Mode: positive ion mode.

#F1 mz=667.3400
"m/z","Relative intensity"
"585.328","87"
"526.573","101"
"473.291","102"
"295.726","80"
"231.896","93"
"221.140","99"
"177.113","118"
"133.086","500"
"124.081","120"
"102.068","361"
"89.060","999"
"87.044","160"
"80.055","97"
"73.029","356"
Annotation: Fragments with one fitting formula: 133.086 C6H13O3+, 89.060 C4H9O2+, 87.044 C4H7O2+, 73.029 C3H5O2+. Possible markers: 133.086 (polyethylene glycol unit), 89.060 (polyethylene glycol unit). RT 4.7 min.

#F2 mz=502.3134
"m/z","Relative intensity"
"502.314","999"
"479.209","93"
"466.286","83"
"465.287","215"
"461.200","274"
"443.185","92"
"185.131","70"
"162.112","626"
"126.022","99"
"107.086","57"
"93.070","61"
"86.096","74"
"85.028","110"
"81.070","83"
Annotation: Tentative composition C27H45NNaO6+. Confidence 0.76. RT 4.6 min.
Peak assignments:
  502.314: precursor
  162.112: C7H16NO3+
  107.086: C8H11+
  93.070: C7H9+
  86.096: C5H12N+
  85.028: C4H5O2+
  81.070: C6H9+

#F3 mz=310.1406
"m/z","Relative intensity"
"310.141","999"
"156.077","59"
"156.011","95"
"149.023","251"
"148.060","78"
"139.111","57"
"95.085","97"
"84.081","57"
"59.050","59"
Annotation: [M+Na]+ of C17H21NO3; best candidate, uncertain: Feruperin, COc1cc(C=CC=CC(=O)N2CCCCC2)ccc1O. This ion alone may not settle the call. Confidence 0.58. RT 4.6 min.
Peak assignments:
  310.141: precursor
  156.077: C9H11NNa+
  149.023: C8H5O3+
  139.111: C9H15O+
  95.085: C7H11+
  84.081: C5H10N+
  59.050: C3H7O+

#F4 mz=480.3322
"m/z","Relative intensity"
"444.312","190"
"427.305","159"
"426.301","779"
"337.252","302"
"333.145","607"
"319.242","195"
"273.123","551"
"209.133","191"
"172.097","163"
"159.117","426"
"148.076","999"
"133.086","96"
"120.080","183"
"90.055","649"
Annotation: [M+H]+ of C27H45NO6; a weak lead is Ala-CA, CC(NC(=O)CCC(C)C1CCC2C3C(O)CC4CC(O)CCC4(C)C3CC(O)C12C)C(=O)O or something close to it. Likely class: Steroids and steroid derivatives. Confidence 0.55. RT 4.5 min.
Peak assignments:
  444.312: C27H42NO4+ (loss of 2 H2O)
  426.301: C27H40NO3+ (loss of 3 H2O)
  337.252: C24H33O+
  319.242: C24H31+
  209.133: C16H17+
  172.097: C8H14NO3+
  159.117: C12H15+
  148.076: C9H10NO+
  120.080: C8H10N+
  90.055: C3H8NO2+

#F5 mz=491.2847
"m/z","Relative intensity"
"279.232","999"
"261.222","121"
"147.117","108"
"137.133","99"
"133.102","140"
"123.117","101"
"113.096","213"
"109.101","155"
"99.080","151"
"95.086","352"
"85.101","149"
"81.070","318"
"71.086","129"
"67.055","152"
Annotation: Ion C24H43O10+, likely [M+H]+ of C24H42O10; structure open. Likely class: Fatty Acyls. Confidence 0.87. RT 4.7 min.
Peak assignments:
  279.232: C18H31O2+
  261.222: C18H29O+
  147.117: C11H15+
  137.133: C10H17+
  133.102: C10H13+
  123.117: C9H15+
  113.096: C7H13O+
  109.101: C8H13+
  99.080: C6H11O+
  95.086: C7H11+
  85.101: C6H13+
  81.070: C6H9+
  71.086: C5H11+
  67.055: C5H7+
Chance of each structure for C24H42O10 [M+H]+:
  12-Hydroxy-13-O-glucuronoside-octadec-9Z-enoate, CCCCCC(O)C(CC=CCCCCCCCC(=O)O)OC1OC(C(=O)O)C(O)C(O)C1O: 0.10
  12-O-Glucuronoside-13-hydroxyoctadec-9Z-enoate, CCCCCC(OC1OC(C(=O)O)C(O)C(O)C1O)C(O)CC=CCCCCCCCC(=O)O: 0.08
  9-Hydroxy-10-O-glucuronoside-12Z-octadecenoate, CCCCCC=CCC(OC1OC(C(=O)O)C(O)C(O)C1O)C(O)CCCCCCCC(=O)O: 0.07
  10-Hydroxy-octadec-12Z-enoate-9-glucuronide, CCCCCC=CCC(O)C(CCCCCCCC(=O)O)OC1OC(C(=O)O)C(O)C(O)C1O: 0.03
  not listed: 0.72

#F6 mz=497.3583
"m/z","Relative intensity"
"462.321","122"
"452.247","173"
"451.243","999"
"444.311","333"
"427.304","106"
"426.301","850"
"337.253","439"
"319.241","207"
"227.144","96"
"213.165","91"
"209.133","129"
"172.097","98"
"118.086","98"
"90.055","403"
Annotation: Ion formula C27H49N2O6+; adduct and structure open. Likely class: Steroids and steroid derivatives. Confidence 1.00. RT 4.6 min.
Peak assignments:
  462.321: C27H44NO5+ (loss of H2O + NH3)
  444.311: C27H42NO4+ (loss of 2 H2O + NH3)
  426.301: C27H40NO3+ (loss of H9NO3)
  337.253: C24H33O+
  319.241: C24H31+
  227.144: C16H19O+
  213.165: C16H21+
  209.133: C16H17+
  172.097: C8H14NO3+
  118.086: C5H12NO2+
  90.055: C3H8NO2+

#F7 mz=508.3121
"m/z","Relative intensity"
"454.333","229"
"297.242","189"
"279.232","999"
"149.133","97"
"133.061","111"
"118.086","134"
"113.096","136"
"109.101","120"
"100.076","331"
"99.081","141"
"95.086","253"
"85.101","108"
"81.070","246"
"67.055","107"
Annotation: Tentative composition C24H46NO10+. A better scan would help confirm this. Confidence 0.82. RT 4.7 min.
Peak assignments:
  297.242: C18H33O3+
  279.232: C18H31O2+
  149.133: C11H17+
  113.096: C7H13O+
  109.101: C8H13+
  99.081: C6H11O+
  95.086: C7H11+
  85.101: C6H13+
  81.070: C6H9+
  67.055: C5H7+

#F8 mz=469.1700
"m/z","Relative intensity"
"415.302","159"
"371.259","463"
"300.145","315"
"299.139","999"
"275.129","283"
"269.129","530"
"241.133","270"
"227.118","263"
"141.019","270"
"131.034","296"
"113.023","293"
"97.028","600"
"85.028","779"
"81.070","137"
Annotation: Fragments with one fitting formula: 141.019 C6H5O4+, 131.034 C5H7O4+, 113.023 C5H5O3+, 97.028 C5H5O2+, 85.028 C4H5O2+, 81.070 C6H9+. RT 4.5 min.

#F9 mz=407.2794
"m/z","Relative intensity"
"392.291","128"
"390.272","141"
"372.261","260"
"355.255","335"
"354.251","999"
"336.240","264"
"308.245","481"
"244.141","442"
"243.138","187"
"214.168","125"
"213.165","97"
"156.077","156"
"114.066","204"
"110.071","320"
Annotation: Ion formula C24H39O5+; adduct and structure open. A better scan would help confirm this. Much of the strong signal is not assigned to this ion. RT 4.6 min.

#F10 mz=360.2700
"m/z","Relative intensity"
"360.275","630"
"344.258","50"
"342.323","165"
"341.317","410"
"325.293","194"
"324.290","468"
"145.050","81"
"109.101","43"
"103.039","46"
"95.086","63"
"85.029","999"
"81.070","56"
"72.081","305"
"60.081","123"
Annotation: Fragments with one fitting formula: 145.050 C6H9O4+, 95.086 C7H11+, 85.029 C4H5O2+, 81.070 C6H9+, 72.081 C4H10N+, 60.081 C3H10N+. Possible markers: 85.029 (the acylcarnitine marker). RT 4.6 min.

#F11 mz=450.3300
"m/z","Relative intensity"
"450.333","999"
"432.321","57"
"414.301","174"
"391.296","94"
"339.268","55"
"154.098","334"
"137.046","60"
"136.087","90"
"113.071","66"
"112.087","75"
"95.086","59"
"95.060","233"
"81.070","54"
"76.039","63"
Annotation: Tentative composition C25H44N3O4+. Confidence 0.59. RT 4.6 min.
Peak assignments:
  450.333: precursor
  432.321: C25H42N3O3+ (loss of H2O)
  391.296: C23H39N2O3+ (loss of C2H5NO)
  339.268: C24H35O+
  154.098: C7H12N3O+
  136.087: C7H10N3+
  113.071: C5H9N2O+
  112.087: C5H10N3+
  95.086: C7H11+
  95.060: C5H7N2+
  81.070: C6H9+
  76.039: C2H6NO2+

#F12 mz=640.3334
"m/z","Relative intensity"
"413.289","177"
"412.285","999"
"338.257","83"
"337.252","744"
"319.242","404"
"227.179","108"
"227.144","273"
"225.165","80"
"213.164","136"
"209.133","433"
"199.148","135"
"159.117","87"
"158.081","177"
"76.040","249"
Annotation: Formula candidates: C32H50NO12+, score 0.65. Assuming C32H50NO12+: peaks explained: 412.285 C26H38NO3+, 337.252 C24H33O+, 319.242 C24H31+, 227.179 C17H23+, 227.144 C16H19O+, 225.165 C17H21+, 213.164 C16H21+, 209.133 C16H17+, 199.148 C15H19+, 159.117 C12H15+, 158.081 C7H12NO3+. RT 4.7 min.

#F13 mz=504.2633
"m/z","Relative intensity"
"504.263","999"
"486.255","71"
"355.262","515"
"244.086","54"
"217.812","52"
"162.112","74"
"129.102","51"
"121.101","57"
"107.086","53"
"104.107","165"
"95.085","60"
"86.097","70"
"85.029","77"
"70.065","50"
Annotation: Fragments with one fitting formula: 162.112 C7H16NO3+, 129.102 C6H13N2O+, 121.101 C9H13+, 107.086 C8H11+, 104.107 C5H14NO+, 95.085 C7H11+, 86.097 C5H12N+, 85.029 C4H5O2+, 70.065 C4H8N+. Possible markers: 104.107 (choline). RT 4.5 min.

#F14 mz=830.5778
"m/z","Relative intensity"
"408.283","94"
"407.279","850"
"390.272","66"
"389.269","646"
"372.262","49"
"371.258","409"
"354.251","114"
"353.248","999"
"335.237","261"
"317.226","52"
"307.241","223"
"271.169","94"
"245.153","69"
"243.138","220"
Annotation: [2M+NH4]+ of C24H38O5; best candidate, uncertain: 7-Ketodeoxycholic acid, CC(CCC(=O)O)C1CCC2C3C(=O)CC4CC(O)CCC4(C)C3CC(O)C12C. Likely class: Steroids and steroid derivatives. This ion alone may not settle the call. Confidence 0.61. RT 4.6 min.
Peak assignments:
  407.279: C24H39O5+
  389.269: C24H37O4+
  371.258: C24H35O3+
  353.248: C24H33O2+
  335.237: C24H31O+
  317.226: C24H29+
  307.241: C23H31+
  271.169: C18H23O2+
  245.153: C16H21O2+
  243.138: C16H19O2+

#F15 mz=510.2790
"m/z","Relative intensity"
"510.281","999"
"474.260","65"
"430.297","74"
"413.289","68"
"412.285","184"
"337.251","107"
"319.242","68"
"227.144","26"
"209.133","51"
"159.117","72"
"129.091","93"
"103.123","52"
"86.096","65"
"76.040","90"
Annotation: Neutral losses: 2 H2O to 474.260. Fragments with one fitting formula: 159.117 C12H15+, 129.091 C7H13O2+, 103.123 C5H15N2+, 86.096 C5H12N+, 76.040 C2H6NO2+. Possible markers: 86.096 (leucine or isoleucine immonium). Formula candidates: C29H40N3O3S+, score 0.10. RT 4.5 min.

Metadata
Organism: Homo sapiens
MS platform: Q Exactive
Preparation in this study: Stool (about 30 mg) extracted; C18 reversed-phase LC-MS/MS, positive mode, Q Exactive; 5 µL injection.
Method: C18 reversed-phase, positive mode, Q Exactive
Clinical group: inflammatory bowel disease
Material: feces
Study: SEED - Hyperbaric
Repository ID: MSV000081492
